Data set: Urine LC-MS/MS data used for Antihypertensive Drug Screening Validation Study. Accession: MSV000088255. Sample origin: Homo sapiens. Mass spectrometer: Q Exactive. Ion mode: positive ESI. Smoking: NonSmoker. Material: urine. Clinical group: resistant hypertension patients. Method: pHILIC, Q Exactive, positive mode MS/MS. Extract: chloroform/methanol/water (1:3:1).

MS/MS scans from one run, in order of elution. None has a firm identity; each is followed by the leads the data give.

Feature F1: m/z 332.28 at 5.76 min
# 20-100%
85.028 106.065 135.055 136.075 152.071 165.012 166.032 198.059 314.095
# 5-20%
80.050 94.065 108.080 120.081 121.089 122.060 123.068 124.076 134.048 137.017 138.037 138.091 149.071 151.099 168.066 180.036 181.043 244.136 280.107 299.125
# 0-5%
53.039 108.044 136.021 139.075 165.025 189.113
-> Small ions: 122.060 C7H8NO+, 108.080 C7H10N+, 106.065 C7H8N+, 94.065 C6H8N+, 85.028 C4H5O2+, 80.050 C5H6N+.

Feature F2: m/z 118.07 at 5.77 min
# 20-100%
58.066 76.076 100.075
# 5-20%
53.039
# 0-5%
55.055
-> Small ions: 58.066 C3H8N+.

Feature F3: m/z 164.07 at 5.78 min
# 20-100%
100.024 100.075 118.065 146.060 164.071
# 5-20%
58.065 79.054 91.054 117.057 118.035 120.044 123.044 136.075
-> Small ions: 136.075 C8H10NO+, 123.044 C7H7O2+, 120.044 C7H6NO+, 118.065 C8H8N+, 100.075 C5H10NO+, 91.054 C7H7+, 79.054 C6H7+, 58.065 C3H8N+.

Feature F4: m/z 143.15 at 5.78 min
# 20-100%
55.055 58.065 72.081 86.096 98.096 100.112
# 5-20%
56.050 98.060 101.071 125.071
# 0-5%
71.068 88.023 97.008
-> The ion at 72.081 would be the monomer if this is a proton-bound dimer.

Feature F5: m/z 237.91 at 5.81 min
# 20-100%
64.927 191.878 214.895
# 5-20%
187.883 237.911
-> Reads as inorganic or metal-containing ion. Confidence 0.80.

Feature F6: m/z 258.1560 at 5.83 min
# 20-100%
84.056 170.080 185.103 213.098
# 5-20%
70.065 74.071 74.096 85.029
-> Small ions: 84.056 C3H6N3+, 74.096 C4H12N+, 74.071 C2H8N3+.

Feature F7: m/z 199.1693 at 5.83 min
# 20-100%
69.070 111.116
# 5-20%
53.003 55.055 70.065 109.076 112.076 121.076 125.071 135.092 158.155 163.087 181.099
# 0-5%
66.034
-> Small ions: 111.116 C8H15+, 69.070 C5H9+, 55.055 C4H7+.

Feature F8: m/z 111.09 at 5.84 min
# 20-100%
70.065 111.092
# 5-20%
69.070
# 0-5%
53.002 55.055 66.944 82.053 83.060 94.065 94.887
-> Small ions: 94.065 C6H8N+, 83.060 C4H7N2+, 70.065 C4H8N+, 69.070 C5H9+.

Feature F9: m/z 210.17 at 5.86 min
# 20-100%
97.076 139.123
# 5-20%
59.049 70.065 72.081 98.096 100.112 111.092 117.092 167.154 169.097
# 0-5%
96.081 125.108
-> Small ions: 139.123 C8H15N2+, 111.092 C6H11N2+, 97.076 C5H9N2+.

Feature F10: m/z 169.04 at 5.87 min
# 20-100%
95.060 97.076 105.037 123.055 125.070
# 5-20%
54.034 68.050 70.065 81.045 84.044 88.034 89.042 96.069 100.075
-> Small ions: 95.060 C5H7N2+.

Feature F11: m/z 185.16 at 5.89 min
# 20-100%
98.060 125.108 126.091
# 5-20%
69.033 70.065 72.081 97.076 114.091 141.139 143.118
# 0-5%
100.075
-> Unknown.

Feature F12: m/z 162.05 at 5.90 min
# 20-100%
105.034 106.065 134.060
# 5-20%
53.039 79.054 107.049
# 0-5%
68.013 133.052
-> Not annotated.

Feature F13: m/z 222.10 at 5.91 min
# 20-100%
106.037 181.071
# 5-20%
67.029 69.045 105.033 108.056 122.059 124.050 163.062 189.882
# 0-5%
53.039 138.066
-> Small ions: 124.050 C5H6N3O+, 69.045 C3H5N2+, 67.029 C3H3N2+.

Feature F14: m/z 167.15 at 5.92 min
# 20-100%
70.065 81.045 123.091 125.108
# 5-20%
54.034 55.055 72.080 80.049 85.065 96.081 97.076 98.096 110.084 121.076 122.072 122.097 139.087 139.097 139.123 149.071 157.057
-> Small ions: 72.080 C4H10N+.

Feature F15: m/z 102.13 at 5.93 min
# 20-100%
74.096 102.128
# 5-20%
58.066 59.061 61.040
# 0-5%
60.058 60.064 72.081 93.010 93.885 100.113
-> Small ions: 58.066 C3H8N+.

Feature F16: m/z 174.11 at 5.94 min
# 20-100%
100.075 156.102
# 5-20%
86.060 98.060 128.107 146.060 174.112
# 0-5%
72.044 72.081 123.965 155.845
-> Small ions: 100.075 C5H10NO+, 98.060 C5H8NO+.
